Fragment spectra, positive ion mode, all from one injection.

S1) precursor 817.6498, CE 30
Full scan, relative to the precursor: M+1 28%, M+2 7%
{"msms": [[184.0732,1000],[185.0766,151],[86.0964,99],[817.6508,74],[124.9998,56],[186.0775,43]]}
Lipid PC 38:1 (C46H90NO8P, [M+H]+); chains and positions are not fixed. The selected precursor is its M+1 isotope peak. Confidence 0.93. Eluted at 6.6 min.

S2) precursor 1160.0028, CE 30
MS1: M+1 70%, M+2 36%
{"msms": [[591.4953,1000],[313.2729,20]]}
Ion formula probably C70H136NaO10+. This ion alone may not settle the call. Some main peaks are unassigned, so the spectrum may be mixed. Eluted at 6.7 min.

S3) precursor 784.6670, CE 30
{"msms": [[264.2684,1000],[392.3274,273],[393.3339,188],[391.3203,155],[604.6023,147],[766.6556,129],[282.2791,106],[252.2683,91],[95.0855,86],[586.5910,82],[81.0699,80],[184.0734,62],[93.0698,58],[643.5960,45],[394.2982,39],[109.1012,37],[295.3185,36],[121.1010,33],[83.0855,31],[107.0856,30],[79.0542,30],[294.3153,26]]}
Likely the lipid HexCer 40:1;O2 (C46H89NO8, [M+H]+). Confidence 0.84. The spectrum may be mixed. Eluted at 6.9 min.
Peak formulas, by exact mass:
  81.0699 C6H9+
  93.0698 C7H9+
  95.0855 C7H11+
  252.2683 C17H34N+
  264.2684 C18H34N+
  282.2791 C18H36NO+
  391.3203 C25H43O3+
  392.3274 C25H44O3+•
  586.5910 C40H76NO+ (C6H14O7 lost)
  604.6023 C40H78NO2+ (C6H12O6 lost)
  766.6556 C46H88NO7+ (H2O lost)

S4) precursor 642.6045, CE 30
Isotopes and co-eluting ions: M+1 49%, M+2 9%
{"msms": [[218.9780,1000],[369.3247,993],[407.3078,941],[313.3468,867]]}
Ion formula probably C39H80NO5+. Some main peaks are unassigned, so the spectrum may be mixed. Eluted at 7.4 min.

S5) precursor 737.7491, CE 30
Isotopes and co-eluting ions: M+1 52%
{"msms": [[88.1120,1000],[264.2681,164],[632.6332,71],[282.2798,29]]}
Formula candidates: C47H97N2O3+ (score 0.89, explains 81%). The first would be C47H96N2O3 as [M+H]+. Under C47H97N2O3+: fragment formulas: 264.2681 C18H34N+, 88.1120 C5H14N+. Eluted at 8.1 min.

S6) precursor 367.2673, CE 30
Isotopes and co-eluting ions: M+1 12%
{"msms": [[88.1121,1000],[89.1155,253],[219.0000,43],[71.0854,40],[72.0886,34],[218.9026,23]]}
The ion is C21H36NO4+. The selected precursor is its M+1 isotope peak. Confidence 0.90. Eluted at 9.2 min.

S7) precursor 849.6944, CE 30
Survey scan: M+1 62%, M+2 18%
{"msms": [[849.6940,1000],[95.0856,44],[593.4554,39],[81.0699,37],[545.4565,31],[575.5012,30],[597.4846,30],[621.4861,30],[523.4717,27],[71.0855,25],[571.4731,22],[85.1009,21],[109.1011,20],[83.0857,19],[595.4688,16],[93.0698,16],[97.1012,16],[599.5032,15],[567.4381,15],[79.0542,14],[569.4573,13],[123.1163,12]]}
Ion formula probably C53H94NaO6+. Eluted at 9.7 min.
Peak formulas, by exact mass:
  71.0855 C5H11+
  79.0542 C6H7+
  81.0699 C6H9+
  83.0857 C6H11+
  85.1009 C6H13+
  93.0698 C7H9+
  95.0856 C7H11+
  97.1012 C7H13+
  109.1011 C8H13+
  123.1163 C9H15+
  523.4717 C33H63O4+
  545.4565 C35H61O4+
  567.4381 C35H60NaO4+
  569.4573 C37H61O4+
  571.4731 C37H63O4+
  575.5012 C35H68NaO4+
  593.4554 C37H62NaO4+
  595.4688 C37H64NaO4+
  597.4846 C37H66NaO4+
  599.5032 C39H67O4+
  621.4861 C39H66NaO4+
  849.6940 precursor

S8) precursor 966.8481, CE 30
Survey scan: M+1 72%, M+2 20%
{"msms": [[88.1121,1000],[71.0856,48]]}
Ion formula probably C62H112NO6+. Confidence 0.82. Eluted at 9.9 min.
Peak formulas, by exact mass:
  71.0856 C5H11+

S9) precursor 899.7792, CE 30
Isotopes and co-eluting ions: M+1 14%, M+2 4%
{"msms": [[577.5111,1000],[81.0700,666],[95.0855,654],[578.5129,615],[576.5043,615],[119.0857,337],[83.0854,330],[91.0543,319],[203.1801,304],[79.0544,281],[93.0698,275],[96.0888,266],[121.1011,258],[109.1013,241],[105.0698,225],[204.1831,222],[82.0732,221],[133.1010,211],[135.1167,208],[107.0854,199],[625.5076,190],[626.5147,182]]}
Low-mass fragments fit 135.1167 C10H15+, 133.1010 C10H13+, 121.1011 C9H13+, 119.0857 C9H11+, 109.1013 C8H13+, 107.0854 C8H11+, 105.0698 C8H9+, 95.0855 C7H11+, 93.0698 C7H9+, 91.0543 C7H7+, 83.0854 C6H11+, 81.0700 C6H9+, 79.0544 C6H7+. Commonly read as 91.0543 (benzyl or tropylium), though other structures fit. Eluted at 9.9 min.

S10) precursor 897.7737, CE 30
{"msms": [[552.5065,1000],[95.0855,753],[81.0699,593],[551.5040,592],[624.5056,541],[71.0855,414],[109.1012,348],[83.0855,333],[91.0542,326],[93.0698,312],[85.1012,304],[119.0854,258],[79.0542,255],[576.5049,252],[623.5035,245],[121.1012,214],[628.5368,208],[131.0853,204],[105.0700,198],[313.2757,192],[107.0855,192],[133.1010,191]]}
The ion is C57H102NO6+. The selected precursor is its M+1 isotope peak. Confidence 0.98. Eluted at 10.0 min.

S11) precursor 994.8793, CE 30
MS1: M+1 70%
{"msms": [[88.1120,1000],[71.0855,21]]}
Ion formula probably C64H116NO6+. Confidence 0.74. Eluted at 10.2 min.

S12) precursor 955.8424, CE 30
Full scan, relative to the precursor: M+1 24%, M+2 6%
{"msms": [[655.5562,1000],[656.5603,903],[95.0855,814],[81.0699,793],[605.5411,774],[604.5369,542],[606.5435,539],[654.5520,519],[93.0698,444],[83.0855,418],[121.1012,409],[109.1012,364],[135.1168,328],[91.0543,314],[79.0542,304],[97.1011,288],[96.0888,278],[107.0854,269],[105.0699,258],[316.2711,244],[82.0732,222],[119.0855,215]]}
Low-mass fragments fit 135.1168 C10H15+, 121.1012 C9H13+, 119.0855 C9H11+, 109.1012 C8H13+, 107.0854 C8H11+, 105.0699 C8H9+, 97.1011 C7H13+, 95.0855 C7H11+, 93.0698 C7H9+, 91.0543 C7H7+, 83.0855 C6H11+, 81.0699 C6H9+, 79.0542 C6H7+. Commonly read as 91.0543 (benzyl or tropylium), though other structures fit. Eluted at 10.6 min.

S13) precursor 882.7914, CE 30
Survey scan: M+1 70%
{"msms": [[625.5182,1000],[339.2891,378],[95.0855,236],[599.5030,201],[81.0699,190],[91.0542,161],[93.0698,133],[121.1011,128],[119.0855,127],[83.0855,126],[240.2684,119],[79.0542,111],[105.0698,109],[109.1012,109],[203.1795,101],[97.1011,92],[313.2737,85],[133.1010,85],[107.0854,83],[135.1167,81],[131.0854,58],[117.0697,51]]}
Ion formula probably C57H104NO5+. Confidence 0.55. Eluted at 10.7 min.
Peak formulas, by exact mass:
  79.0542 C6H7+
  81.0699 C6H9+
  83.0855 C6H11+
  91.0542 C7H7+
  93.0698 C7H9+
  95.0855 C7H11+
  97.1011 C7H13+
  105.0698 C8H9+
  107.0854 C8H11+
  109.1012 C8H13+
  117.0697 C9H9+
  119.0855 C9H11+
  121.1011 C9H13+
  131.0854 C10H11+
  133.1010 C10H13+
  135.1167 C10H15+
  203.1795 C15H23+
  240.2684 C16H34N+
  313.2737 C19H37O3+
  339.2891 C21H39O3+
  599.5030 C39H67O4+
  625.5182 C41H69O4+

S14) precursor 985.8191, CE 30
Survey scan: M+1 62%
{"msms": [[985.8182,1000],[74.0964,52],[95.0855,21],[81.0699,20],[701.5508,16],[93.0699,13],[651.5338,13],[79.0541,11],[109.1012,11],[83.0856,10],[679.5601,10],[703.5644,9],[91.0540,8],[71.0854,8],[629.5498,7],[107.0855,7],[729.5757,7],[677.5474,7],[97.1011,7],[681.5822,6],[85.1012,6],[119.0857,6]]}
The ion is C63H110NaO6+. This ion alone may not settle the call. Confidence 0.98. Eluted at 11.0 min.
Peak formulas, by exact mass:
  71.0854 C5H11+
  79.0541 C6H7+
  81.0699 C6H9+
  83.0856 C6H11+
  85.1012 C6H13+
  91.0540 C7H7+
  93.0699 C7H9+
  95.0855 C7H11+
  97.1011 C7H13+
  107.0855 C8H11+
  109.1012 C8H13+
  119.0857 C9H11+
  629.5498 C41H73O4+
  677.5474 C43H74NaO4+
  681.5822 C45H77O4+
  985.8182 precursor

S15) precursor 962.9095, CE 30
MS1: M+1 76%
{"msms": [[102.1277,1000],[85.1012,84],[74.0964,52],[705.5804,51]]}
Low-mass fragments fit 102.1277 C6H16N+, 85.1012 C6H13+, 74.0964 C4H12N+. Eluted at 11.1 min.

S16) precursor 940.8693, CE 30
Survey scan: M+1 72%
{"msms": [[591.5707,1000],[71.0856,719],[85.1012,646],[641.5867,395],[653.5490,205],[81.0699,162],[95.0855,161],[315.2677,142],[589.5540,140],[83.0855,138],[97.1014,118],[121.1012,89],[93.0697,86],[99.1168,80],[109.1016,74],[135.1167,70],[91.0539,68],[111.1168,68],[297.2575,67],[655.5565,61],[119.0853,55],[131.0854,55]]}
Ion formula probably C61H114NO5+. Eluted at 11.4 min.
Peak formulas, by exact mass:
  71.0856 C5H11+
  81.0699 C6H9+
  83.0855 C6H11+
  85.1012 C6H13+
  91.0539 C7H7+
  93.0697 C7H9+
  95.0855 C7H11+
  97.1014 C7H13+
  99.1168 C7H15+
  109.1016 C8H13+
  111.1168 C8H15+
  119.0853 C9H11+
  121.1012 C9H13+
  131.0854 C10H11+
  135.1167 C10H15+
  297.2575 C22H33+
  315.2677 C22H35O+
  589.5540 C39H73O3+
  591.5707 C39H75O3+
  641.5867 C43H77O3+

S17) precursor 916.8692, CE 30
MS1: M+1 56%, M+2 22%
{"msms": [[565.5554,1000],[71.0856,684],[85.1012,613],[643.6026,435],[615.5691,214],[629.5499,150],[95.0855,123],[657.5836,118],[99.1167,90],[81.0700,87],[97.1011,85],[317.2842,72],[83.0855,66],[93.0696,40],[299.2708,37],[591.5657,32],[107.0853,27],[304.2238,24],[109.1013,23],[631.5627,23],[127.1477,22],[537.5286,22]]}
Ion C59H114NO5+, likely [M+NH4]+ of C59H110O5; structure open. Confidence 0.74. Eluted at 11.7 min.
Peak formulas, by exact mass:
  71.0856 C5H11+
  81.0700 C6H9+
  83.0855 C6H11+
  85.1012 C6H13+
  95.0855 C7H11+
  97.1011 C7H13+
  99.1167 C7H15+
  317.2842 C22H37O+
  565.5554 C37H73O3+
  615.5691 C41H75O3+
  643.6026 C43H79O3+

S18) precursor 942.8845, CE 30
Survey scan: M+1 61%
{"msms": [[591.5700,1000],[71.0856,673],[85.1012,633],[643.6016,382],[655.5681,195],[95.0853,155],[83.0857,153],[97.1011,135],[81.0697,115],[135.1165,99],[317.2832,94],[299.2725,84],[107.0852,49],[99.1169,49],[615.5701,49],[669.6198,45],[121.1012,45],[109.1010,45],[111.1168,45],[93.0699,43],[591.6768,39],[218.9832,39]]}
Ion formula probably C61H116NO5+. Confidence 0.76. Eluted at 11.7 min.
Peak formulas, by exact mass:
  71.0856 C5H11+
  81.0697 C6H9+
  83.0857 C6H11+
  85.1012 C6H13+
  93.0699 C7H9+
  95.0853 C7H11+
  97.1011 C7H13+
  99.1169 C7H15+
  107.0852 C8H11+
  109.1010 C8H13+
  111.1168 C8H15+
  121.1012 C9H13+
  135.1165 C10H15+
  299.2725 C22H35+
  317.2832 C22H37O+
  591.5700 C39H75O3+
  615.5701 C41H75O3+
  643.6016 C43H79O3+
  669.6198 C45H81O3+

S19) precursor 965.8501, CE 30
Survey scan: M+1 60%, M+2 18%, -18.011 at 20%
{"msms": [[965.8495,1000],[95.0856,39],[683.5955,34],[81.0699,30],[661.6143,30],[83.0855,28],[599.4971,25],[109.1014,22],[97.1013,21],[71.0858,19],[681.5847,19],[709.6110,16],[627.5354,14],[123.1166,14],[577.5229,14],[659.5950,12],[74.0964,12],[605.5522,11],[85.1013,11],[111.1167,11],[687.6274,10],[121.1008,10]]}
Ion formula probably C61H114NaO6+. Eluted at 11.8 min.
Peak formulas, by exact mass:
  71.0858 C5H11+
  81.0699 C6H9+
  83.0855 C6H11+
  85.1013 C6H13+
  95.0856 C7H11+
  97.1013 C7H13+
  109.1014 C8H13+
  111.1167 C8H15+
  121.1008 C9H13+
  123.1166 C9H15+
  627.5354 C41H71O4+
  659.5950 C41H80NaO4+
  661.6143 C43H81O4+
  709.6110 C45H82NaO4+
  965.8495 precursor

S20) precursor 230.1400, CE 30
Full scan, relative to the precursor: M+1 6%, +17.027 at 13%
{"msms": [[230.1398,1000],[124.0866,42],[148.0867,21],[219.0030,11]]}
Ion formula probably C12H16N5+. Confidence 0.84. Eluted at 13.0 min.
Peak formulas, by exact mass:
  124.0866 C6H10N3+ (C6H6N2 lost)
  148.0867 C8H10N3+ (C4H6N2 lost)
  230.1398 precursor

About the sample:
Sample origin: Homo sapiens
Mass spectrometer: Thermo Q Exactive HF hybrid Orbitrap
Sample metadata: time: 12 days; genotype: HADHA mutant; material: iPSC-derived cardiomyocytes; treatment: fatty acid supplementation; mass range: lowmz; method: reversed phase C18, positive mode
Study: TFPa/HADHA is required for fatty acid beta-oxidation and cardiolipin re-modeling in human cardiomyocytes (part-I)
